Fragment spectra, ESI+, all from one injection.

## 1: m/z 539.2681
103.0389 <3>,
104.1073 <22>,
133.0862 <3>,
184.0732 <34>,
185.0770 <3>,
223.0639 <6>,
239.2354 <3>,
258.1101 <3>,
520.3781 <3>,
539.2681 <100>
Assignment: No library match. No confident formula. Fragments with one fitting formula: 133.0862 C6H13O3+, 104.1073 C5H14NO+, 103.0389 C4H7O3+. Often a marker: 104.1073 (choline); isomers are possible. Retention time: 1563 s.

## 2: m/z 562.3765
104.1073 <57> "C5H14NO+",
105.1100 <3>,
132.1021 <16> "C6H14NO2+",
562.3751 <100> "precursor"
Assignment: [M+H]+ of C32H51NO7; a weak lead is LDGCC 22:6, CCC=CCC=CCC=CCC=CCC=CCC=CCCC(=O)OCC(O)COC(OCC[N+](C)(C)C)C(=O)[O-] or something close to it. Retention time: 1401 s.
Candidates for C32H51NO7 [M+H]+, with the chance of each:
- LDGCC 22:6, CCC=CCC=CCC=CCC=CCC=CCC=CCCC(=O)OCC(O)COC(OCC[N+](C)(C)C)C(=O)[O-], p=0.66
- CCC=CCC=CCC=CCC=CCC=CCC=CCCC(=O)OC(CO)COC(OCC[N+](C)(C)C)C(=O)[O-] (in silico), p=0.03
- something else, p=0.31

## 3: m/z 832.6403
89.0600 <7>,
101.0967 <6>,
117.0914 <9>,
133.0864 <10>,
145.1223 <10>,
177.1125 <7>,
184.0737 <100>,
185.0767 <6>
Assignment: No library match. No confident formula. Fragments with one fitting formula: 133.0864 C6H13O3+, 117.0914 C6H13O2+, 101.0967 C6H13O+, 89.0600 C4H9O2+. Retention time: 1557 s.

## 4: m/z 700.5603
89.0600 <48> "C4H9O2+",
97.1015 <8> "C7H13+",
99.1173 <6> "C7H15+",
101.0964 <44> "C6H13O+",
111.1174 <8> "C8H15+",
113.1327 <14> "C8H17+",
117.0915 <46> "C6H13O2+",
127.1486 <9> "C9H19+",
131.0707 <5> "C6H11O3+",
133.0862 <82> "C6H13O3+",
134.0896 <5>,
135.1015 <6> "C6H15O3+",
145.1227 <100> "C8H17O2+",
146.1260 <8>,
161.1176 <10> "C8H17O3+",
169.1955 <31> "C12H25+",
177.1126 <51> "C8H17O4+",
189.1489 <40> "C10H21O3+",
190.1532 <4>,
213.2220 <21> "C14H29O+",
221.1388 <9> "C10H21O5+",
257.2486 <19> "C16H33O2+",
301.2752 <9> "C18H37O3+",
700.5589 <21> "precursor"
Assignment: [M+NH4]+ of C36H74O11; a weak lead is CCCCCCCCCCCCOCCOCCOCCOCCOCCOCCOCCOCCOCCOCCOCCCC or something close to it. Likely class: Organooxygen compounds. Retention time: 1560 s.
Candidates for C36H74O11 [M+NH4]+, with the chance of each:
- CCCCCCCCCCCCOCCOCCOCCOCCOCCOCCOCCOCCOCCOCCOCCCC, p=0.61
- something else, p=0.39

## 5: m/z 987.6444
104.1074 <50> "C5H14NO+",
125.0001 <4> "C2H6O4P+",
184.0737 <100> "C5H15NO4P+",
185.0767 <5>,
476.3147 <5>,
494.3255 <14>
Assignment: Tentative composition C48H97N2O14P2+. Retention time: 1434 s.

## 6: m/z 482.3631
104.1074 <100> "C5H14NO+",
105.1103 <5>,
125.0000 <5> "C2H6O4P+",
184.0737 <19> "C5H15NO4P+",
482.3621 <32> "precursor"
Assignment: Likely the lipid LPC O-16:0 (C24H52NO6P, [M+H]+). Retention time: 1519 s.

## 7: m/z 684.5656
89.0601 <47>,
97.1015 <10> "C7H13+",
99.1171 <5> "C7H15+",
101.0963 <42> "C6H13O+",
111.1172 <10> "C8H15+",
113.1329 <12> "C8H17+",
117.0916 <44> "C6H13O2+",
125.1329 <6> "C9H17+",
127.1482 <16> "C9H19+",
131.0704 <4> "C6H11O3+",
133.0862 <82>,
134.0900 <5>,
135.1019 <7> "C6H15O3+",
141.1637 <12> "C10H21+",
145.1227 <100> "C8H17O2+",
146.1257 <7>,
155.1796 <6> "C11H23+",
161.1181 <9> "C8H17O3+",
177.1127 <49>,
178.1163 <5>,
189.1491 <38> "C10H21O3+",
190.1528 <5>,
197.2272 <19> "C14H29+",
221.1394 <9>,
241.2530 <9> "C16H33O+",
285.2795 <16> "C18H37O2+",
329.3069 <7> "C20H41O3+",
684.5661 <21> "precursor"
Assignment: Tentative composition C36H78NO10+. The call may need more than this one scan. Retention time: 1607 s.
Candidates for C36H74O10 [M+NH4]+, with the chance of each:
- CCCCCCCCCCCCCCCCCCOCCOCCOCCOCCOCCOCCOCCOCCOCCO, p=0.22
- something else, p=0.78

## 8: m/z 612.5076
89.0600 <50>,
97.1016 <8> "C7H13+",
99.1172 <7> "C7H15+",
101.0965 <46> "C6H13O+",
111.1171 <9> "C8H15+",
113.1329 <15> "C8H17+",
117.0913 <39> "C6H13O2+",
127.1484 <11> "C9H19+",
133.0863 <84>,
134.0894 <5>,
135.1016 <6> "C6H15O3+",
145.1228 <100> "C8H17O2+",
146.1261 <8>,
161.1178 <7> "C8H17O3+",
169.1954 <32> "C12H25+",
177.1124 <49>,
189.1490 <36> "C10H21O3+",
213.2221 <20> "C14H29O+",
221.1386 <8>,
257.2487 <19> "C16H33O2+",
301.2745 <8> "C18H37O3+",
427.2919 <5> "C20H43O9+",
610.2768 <8>,
612.5073 <17> "precursor"
Assignment: [M+NH4]+ of C32H66O9; a weak lead is CCCCCCCCCCCCOCCOCCOCCOCCOCCOCCOCCOCCOCCCC or something close to it. Likely class: Organooxygen compounds. Retention time: 1566 s.
Candidates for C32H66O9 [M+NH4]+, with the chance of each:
- CCCCCCCCCCCCOCCOCCOCCOCCOCCOCCOCCOCCOCCCC, p=0.51
- something else, p=0.49

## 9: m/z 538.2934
104.1074 <100> "C5H14NO+",
132.1025 <10> "C6H14NO2+",
146.9825 <9> "C2H5NaO4P+",
184.0739 <56>,
479.2177 <61> "C23H37NaO7P+",
480.2209 <18>,
480.3088 <7>,
538.3003 <5>
Assignment: Likely formula C26H46NO7P ([M+Na]+, ion C26H46NNaO7P+). Retention time: 1389 s.

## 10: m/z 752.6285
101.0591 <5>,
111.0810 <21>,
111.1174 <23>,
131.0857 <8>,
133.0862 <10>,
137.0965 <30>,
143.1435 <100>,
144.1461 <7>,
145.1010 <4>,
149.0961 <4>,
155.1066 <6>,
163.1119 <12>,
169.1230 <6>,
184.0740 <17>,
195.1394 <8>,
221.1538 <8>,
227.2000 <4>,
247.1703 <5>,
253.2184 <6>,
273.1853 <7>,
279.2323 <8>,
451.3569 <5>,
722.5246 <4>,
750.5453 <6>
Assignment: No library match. No confident formula. Fragments with one fitting formula: 169.1230 C10H17O2+, 143.1435 C9H19O+, 137.0965 C9H13O+, 133.0862 C6H13O3+, 131.0857 C10H11+, 111.1174 C8H15+, 111.0810 C7H11O+. Retention time: 1561 s.

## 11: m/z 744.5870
89.0599 <47> "C4H9O2+",
97.1016 <8> "C7H13+",
99.1172 <7> "C7H15+",
101.0966 <41> "C6H13O+",
111.1171 <9> "C8H15+",
113.1326 <13> "C8H17+",
117.0913 <51> "C6H13O2+",
127.1480 <10> "C9H19+",
131.0709 <4> "C6H11O3+",
133.0862 <79> "C6H13O3+",
134.0893 <4>,
135.1017 <6> "C6H15O3+",
145.1226 <100> "C8H17O2+",
146.1262 <7>,
161.1172 <12> "C8H17O3+",
169.1952 <31> "C12H25+",
170.1991 <4>,
177.1124 <48> "C8H17O4+",
178.1159 <5>,
184.0737 <25> "C9H12O4+•",
189.1490 <38> "C10H21O3+",
213.2222 <21> "C14H29O+",
221.1394 <10> "C10H21O5+",
257.2484 <21> "C16H33O2+",
301.2746 <9> "C18H37O3+",
744.5885 <23> "precursor"
Assignment: [M+NH4]+ of C38H78O12; a weak lead is CCCCCCCCCCCCOCCOCCOCCOCCOCCOCCOCCOCCOCCOCCOCCOCCCC or something close to it. Likely class: Organooxygen compounds. Retention time: 1558 s.
Candidates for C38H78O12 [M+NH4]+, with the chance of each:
- CCCCCCCCCCCCOCCOCCOCCOCCOCCOCCOCCOCCOCCOCCOCCOCCCC, p=0.51
- CCCCCCCCCCCCCCCCOCCOCCOCCOCCOCCOCCOCCOCCOCCOCCOCCO, p=0.04
- something else, p=0.45

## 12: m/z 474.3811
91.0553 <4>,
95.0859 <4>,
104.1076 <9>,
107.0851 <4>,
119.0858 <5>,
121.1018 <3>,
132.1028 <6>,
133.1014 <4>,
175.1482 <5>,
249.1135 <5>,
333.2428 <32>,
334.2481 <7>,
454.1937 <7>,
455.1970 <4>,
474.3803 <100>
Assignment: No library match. Tentative formulas, best first: C26H52NO6+ 0.45. Fragments with one fitting formula: 133.1014 C10H13+, 132.1028 C6H14NO2+, 121.1018 C9H13+, 119.0858 C9H11+, 107.0851 C8H11+, 104.1076 C5H14NO+, 95.0859 C7H11+. Often a marker: 104.1076 (choline); isomers are possible. Retention time: 1374 s.

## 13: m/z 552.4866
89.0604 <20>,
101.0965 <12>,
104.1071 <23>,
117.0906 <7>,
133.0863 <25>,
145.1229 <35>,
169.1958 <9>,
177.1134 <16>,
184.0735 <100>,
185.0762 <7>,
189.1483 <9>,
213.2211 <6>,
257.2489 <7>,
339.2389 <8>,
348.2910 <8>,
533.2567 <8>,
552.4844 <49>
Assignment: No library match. No confident formula. Fragments with one fitting formula: 169.1958 C12H25+, 145.1229 C8H17O2+, 133.0863 C6H13O3+, 104.1071 C5H14NO+, 101.0965 C6H13O+, 89.0604 C4H9O2+. Often a marker: 133.0863 (polyethylene glycol unit), 104.1071 (choline), 89.0604 (polyethylene glycol unit); isomers are possible. Retention time: 1576 s.

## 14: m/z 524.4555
89.0599 <58>,
97.1016 <8> "C7H13+",
99.1173 <7> "C7H15+",
101.0964 <48> "C6H13O+",
111.1170 <9> "C8H15+",
113.1329 <16> "C8H17+",
117.0912 <28> "C6H13O2+",
127.1485 <11> "C9H19+",
133.0863 <96>,
134.0898 <6>,
135.1019 <5> "C6H15O3+",
145.1226 <100> "C8H17O2+",
146.1259 <9>,
169.1954 <32> "C12H25+",
170.1986 <4>,
177.1126 <50>,
178.1163 <4>,
189.1488 <31> "C10H21O3+",
195.1235 <5> "C8H19O5+",
213.2219 <18> "C14H29O+",
221.1382 <6>,
239.1497 <4> "C10H23O6+",
257.2484 <17> "C16H33O2+",
283.1756 <12> "C12H27O7+",
301.2753 <6>,
339.2387 <14> "C16H35O7+",
451.3642 <4> "C24H51O7+",
524.4531 <8> "precursor"
Assignment: [M+NH4]+ of C28H58O7; a weak lead is CCCCCCCCCCCCOCCOCCOCCOCCOCCOCCOCCCC or something close to it. Likely class: Organooxygen compounds. Retention time: 1574 s.
Candidates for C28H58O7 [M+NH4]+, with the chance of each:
- CCCCCCCCCCCCOCCOCCOCCOCCOCCOCCOCCCC, p=0.62
- something else, p=0.38

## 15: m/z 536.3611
104.1074 <59> "C5H14NO+",
105.1108 <3>,
132.1021 <15> "C6H14NO2+",
146.9820 <3>,
184.0735 <3>,
536.3597 <100> "precursor"
Assignment: Likely LDGCC 20:5, CCC=CCC=CCC=CCC=CCC=CCCCC(=O)OCC(O)COC(OCC[N+](C)(C)C)C(=O)[O-] or a close isomer (C30H49NO7, [M+H]+). Retention time: 1363 s.
Candidates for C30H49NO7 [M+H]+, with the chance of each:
- LDGCC 20:5, CCC=CCC=CCC=CCC=CCC=CCCCC(=O)OCC(O)COC(OCC[N+](C)(C)C)C(=O)[O-], p=0.78
- something else, p=0.22

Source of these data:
Source given for the study: freshwater phytoplankton environmental sample
Acquired on: impact
Material: plankton net biomass from pond surface water
Method: C18 reversed-phase, ESI positive, Bruker Impact HD QTOF
Setting: eutrophic fishpond
Extract: 75% methanol in water
Title: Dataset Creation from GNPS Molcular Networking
